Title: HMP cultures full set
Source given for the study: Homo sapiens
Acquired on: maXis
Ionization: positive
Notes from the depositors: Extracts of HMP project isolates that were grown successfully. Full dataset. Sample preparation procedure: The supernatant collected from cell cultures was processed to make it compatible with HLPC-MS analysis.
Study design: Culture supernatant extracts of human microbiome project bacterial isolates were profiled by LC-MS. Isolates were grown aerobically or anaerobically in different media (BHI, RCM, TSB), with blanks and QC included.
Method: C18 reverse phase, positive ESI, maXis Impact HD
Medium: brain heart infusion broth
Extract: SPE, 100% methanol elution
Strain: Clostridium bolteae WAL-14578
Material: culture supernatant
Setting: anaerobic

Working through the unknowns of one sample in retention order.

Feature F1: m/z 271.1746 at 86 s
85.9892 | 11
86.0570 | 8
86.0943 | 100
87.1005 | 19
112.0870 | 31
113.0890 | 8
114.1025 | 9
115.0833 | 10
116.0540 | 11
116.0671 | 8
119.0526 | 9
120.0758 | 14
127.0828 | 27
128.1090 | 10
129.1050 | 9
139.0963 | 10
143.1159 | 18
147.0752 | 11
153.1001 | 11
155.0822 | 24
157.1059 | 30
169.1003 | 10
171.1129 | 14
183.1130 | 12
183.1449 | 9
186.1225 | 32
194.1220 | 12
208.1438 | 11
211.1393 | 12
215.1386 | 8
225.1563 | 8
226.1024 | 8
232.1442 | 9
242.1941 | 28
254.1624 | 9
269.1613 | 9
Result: Ion formula probably C12H23N4O3+. This scan alone may not settle the call. Much of the strong signal is not assigned to this ion.

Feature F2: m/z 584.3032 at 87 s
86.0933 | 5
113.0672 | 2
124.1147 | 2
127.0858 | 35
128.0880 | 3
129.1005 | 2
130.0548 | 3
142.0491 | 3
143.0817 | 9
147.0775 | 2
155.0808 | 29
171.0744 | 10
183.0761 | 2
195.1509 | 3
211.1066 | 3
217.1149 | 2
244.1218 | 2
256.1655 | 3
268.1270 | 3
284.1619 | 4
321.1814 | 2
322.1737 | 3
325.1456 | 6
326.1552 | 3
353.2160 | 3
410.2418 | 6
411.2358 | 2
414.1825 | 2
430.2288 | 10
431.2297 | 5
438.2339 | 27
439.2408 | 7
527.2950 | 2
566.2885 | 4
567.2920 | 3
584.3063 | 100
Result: C25H42N7O9+; most likely C25H41N7O9 as [M+H]+. No structure assigned. Confidence 0.77.

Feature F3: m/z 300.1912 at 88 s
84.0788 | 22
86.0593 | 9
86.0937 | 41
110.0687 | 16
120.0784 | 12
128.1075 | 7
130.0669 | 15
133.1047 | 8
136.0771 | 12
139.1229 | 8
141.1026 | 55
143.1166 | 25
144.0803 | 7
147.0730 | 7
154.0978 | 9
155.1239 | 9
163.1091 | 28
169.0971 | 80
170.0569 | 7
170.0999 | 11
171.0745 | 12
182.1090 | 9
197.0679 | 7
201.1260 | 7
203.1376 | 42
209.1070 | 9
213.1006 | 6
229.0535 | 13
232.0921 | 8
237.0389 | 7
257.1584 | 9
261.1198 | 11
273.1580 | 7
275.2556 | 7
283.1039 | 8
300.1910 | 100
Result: Ion formula probably C14H26N3O4+. Confidence 0.61.

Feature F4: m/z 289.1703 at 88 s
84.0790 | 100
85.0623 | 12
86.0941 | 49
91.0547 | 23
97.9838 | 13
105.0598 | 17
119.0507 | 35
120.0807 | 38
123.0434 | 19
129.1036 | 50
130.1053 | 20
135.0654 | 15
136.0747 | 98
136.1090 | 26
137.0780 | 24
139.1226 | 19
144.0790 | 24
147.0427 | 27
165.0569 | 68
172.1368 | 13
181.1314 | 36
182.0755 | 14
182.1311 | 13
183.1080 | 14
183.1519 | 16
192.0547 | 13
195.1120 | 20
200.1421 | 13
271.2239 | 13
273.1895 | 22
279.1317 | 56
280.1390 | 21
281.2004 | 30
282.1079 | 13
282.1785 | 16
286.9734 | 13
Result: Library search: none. No formula scored well. Fragments with one fitting formula: 139.1226 C8H15N2+, 91.0547 C7H7+.

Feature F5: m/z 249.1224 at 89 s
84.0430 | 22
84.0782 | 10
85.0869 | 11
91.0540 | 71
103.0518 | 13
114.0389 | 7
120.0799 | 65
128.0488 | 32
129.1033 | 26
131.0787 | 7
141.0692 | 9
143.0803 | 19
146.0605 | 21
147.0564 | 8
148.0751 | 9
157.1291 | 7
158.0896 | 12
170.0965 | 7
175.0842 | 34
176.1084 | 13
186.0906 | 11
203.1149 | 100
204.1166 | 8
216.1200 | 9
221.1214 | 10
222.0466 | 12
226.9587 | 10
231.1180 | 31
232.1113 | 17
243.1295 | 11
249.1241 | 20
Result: Ion formula probably C13H17N2O3+.

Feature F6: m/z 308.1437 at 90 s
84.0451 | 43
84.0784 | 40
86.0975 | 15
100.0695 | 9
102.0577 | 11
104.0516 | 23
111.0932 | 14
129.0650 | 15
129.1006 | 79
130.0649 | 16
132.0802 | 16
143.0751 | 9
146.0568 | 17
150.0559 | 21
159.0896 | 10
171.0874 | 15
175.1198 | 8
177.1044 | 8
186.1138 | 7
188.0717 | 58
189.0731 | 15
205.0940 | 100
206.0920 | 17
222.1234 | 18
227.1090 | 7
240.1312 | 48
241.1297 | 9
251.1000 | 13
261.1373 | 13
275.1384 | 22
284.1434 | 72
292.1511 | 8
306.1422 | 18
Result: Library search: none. No formula scored well. Fragments with one fitting formula: 132.0802 C9H10N+, 130.0649 C9H8N+, 129.0650 C5H9N2O2+, 84.0451 C4H6NO+.

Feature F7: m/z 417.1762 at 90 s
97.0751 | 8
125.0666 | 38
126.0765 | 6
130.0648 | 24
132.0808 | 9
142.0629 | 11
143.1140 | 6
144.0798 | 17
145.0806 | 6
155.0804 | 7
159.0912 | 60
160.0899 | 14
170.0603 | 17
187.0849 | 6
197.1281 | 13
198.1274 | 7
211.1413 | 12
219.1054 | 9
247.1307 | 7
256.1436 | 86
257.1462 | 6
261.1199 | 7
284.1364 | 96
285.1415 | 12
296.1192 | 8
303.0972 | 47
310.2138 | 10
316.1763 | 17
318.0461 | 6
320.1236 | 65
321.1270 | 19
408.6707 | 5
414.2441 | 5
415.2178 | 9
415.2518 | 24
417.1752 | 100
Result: [M+H]+ of C20H24N4O6; probably O=C(O)CC(NC(=O)C(Cc1c[nH]c2ccccc12)NC(=O)C1CCCN1)C(=O)O or a near isomer. Confidence 0.75.
Ranked candidates for C20H24N4O6 [M+H]+: O=C(O)CC(NC(=O)C(Cc1c[nH]c2ccccc12)NC(=O)C1CCCN1)C(=O)O, p=0.75; none of these, p=0.25

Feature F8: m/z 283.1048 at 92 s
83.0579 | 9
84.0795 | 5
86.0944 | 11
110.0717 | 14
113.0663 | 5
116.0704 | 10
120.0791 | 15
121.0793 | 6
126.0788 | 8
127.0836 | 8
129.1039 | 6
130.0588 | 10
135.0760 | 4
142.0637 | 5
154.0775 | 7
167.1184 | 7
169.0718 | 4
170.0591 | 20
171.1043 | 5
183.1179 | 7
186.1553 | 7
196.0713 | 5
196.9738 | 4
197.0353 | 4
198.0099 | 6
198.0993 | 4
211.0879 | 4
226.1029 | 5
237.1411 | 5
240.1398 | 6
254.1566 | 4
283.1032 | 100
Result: Tentatively cyclo(tyrosyl-prolyl), O=C1NC(Cc2ccc(O)cc2)C(=O)N2CCCC12 or a related isomer (C14H16N2O3, [M+Na]+). This ion alone may not settle the call. Confidence 0.52.

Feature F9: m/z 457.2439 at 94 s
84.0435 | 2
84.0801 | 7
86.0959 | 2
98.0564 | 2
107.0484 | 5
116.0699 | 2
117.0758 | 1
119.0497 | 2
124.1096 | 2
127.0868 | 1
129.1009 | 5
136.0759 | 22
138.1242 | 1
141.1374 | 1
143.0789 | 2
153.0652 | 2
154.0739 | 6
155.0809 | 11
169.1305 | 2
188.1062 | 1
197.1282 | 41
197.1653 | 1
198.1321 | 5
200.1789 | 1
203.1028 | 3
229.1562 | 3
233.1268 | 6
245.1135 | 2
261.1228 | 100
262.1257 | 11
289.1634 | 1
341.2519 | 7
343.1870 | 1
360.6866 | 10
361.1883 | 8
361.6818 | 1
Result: Tentatively Mabetailiamide, CC(C)C1NC(=O)C2CCCN2C(=O)C(Cc2ccc(O)cc2)NC(=O)C2CCCN2C1=O or a related isomer (C24H32N4O5, [M+H]+). Confidence 0.57.
Ranked candidates for C24H32N4O5 [M+H]+: Mabetailiamide, CC(C)C1NC(=O)C2CCCN2C(=O)C(Cc2ccc(O)cc2)NC(=O)C2CCCN2C1=O, p=0.57; none of these, p=0.43

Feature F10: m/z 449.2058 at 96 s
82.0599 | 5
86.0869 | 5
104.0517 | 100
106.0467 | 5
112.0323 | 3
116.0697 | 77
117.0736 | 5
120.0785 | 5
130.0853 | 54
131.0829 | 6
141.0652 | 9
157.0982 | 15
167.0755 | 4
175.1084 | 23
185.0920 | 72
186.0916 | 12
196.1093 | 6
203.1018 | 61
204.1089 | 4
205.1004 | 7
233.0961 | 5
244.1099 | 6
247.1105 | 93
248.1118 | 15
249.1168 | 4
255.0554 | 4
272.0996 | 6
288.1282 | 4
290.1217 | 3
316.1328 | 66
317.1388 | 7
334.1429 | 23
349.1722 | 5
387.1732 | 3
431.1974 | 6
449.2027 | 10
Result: Tentatively CSCCC(NC(=O)C(NC(=O)C(N)C(C)O)C(C)O)C(=O)N1CCCC1C(=O)O or a related isomer (C18H32N4O7S, [M+H]+). Confidence 0.53.
Ranked candidates for C18H32N4O7S [M+H]+: CSCCC(NC(=O)C(NC(=O)C(N)C(C)O)C(C)O)C(=O)N1CCCC1C(=O)O, p=0.53; none of these, p=0.47

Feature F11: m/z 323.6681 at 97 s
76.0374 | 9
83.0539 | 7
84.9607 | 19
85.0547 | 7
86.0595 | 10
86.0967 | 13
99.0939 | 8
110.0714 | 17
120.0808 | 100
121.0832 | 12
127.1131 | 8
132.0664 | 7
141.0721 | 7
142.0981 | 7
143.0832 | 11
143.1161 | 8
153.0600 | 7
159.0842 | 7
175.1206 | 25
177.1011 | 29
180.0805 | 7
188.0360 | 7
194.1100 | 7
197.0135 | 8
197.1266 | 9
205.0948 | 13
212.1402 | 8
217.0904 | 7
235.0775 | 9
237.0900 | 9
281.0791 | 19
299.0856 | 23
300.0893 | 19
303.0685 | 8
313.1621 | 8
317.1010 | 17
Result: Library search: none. No formula scored well. Fragments with one fitting formula: 86.0967 C5H12N+, 86.0595 C4H8NO+.

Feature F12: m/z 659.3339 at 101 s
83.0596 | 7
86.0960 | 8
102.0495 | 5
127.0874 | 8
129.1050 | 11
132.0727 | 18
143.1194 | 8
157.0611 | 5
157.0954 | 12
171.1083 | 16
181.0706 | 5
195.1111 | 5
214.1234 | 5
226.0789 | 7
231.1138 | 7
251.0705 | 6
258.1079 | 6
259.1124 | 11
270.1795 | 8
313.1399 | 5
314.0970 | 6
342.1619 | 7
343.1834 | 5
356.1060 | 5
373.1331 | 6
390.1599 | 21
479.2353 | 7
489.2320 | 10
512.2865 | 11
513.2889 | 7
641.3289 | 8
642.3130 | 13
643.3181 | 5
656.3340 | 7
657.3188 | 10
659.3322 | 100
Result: C27H47N8O11+; most likely C27H46N8O11 as [M+H]+. No structure assigned. This scan alone may not settle the call. Confidence 0.87.

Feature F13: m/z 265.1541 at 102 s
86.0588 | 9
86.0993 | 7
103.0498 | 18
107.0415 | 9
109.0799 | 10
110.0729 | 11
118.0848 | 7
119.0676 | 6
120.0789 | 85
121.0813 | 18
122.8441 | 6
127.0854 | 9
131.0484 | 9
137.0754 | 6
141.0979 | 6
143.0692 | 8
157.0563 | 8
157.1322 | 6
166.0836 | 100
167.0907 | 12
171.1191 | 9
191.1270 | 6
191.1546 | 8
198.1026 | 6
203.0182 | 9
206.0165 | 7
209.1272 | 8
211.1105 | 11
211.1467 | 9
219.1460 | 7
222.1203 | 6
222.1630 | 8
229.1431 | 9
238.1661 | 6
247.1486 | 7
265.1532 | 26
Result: C14H21N2O3+; most likely C14H20N2O3 as [M+H]+. No structure assigned. Much of the strong signal is not assigned to this ion.

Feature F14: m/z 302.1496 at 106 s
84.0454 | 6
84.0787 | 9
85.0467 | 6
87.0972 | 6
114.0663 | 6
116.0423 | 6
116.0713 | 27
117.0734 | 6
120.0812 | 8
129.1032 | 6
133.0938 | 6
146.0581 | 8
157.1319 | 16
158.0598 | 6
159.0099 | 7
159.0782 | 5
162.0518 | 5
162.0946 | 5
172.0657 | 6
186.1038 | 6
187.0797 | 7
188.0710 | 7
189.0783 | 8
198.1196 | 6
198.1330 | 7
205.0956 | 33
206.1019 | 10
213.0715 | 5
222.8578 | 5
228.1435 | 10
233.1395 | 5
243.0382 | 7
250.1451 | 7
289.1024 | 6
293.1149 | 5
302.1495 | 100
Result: Ion formula probably C16H20N3O3+. This scan alone may not settle the call.

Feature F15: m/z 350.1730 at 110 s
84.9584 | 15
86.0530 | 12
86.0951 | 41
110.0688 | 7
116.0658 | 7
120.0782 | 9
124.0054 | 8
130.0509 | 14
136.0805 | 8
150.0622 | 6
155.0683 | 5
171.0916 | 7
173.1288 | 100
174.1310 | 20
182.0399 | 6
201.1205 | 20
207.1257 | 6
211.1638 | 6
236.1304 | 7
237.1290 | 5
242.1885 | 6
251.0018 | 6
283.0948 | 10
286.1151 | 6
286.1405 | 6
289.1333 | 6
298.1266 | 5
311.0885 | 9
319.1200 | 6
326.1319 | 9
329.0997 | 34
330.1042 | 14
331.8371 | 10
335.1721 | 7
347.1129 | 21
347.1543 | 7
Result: Ion formula probably C17H24N3O5+. This scan alone may not settle the call.

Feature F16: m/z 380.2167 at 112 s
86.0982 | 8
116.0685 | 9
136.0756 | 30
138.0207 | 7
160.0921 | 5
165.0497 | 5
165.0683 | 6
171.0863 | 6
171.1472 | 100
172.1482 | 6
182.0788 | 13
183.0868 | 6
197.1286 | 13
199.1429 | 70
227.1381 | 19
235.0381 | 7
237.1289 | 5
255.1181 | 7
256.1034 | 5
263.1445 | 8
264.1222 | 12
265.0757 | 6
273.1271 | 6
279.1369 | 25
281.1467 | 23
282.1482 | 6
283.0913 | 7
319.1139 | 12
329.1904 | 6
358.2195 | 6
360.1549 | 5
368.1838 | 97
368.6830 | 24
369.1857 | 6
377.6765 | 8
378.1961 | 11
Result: Ion formula probably C19H30N3O5+. This scan alone may not settle the call. Much of the strong signal is not assigned to this ion.
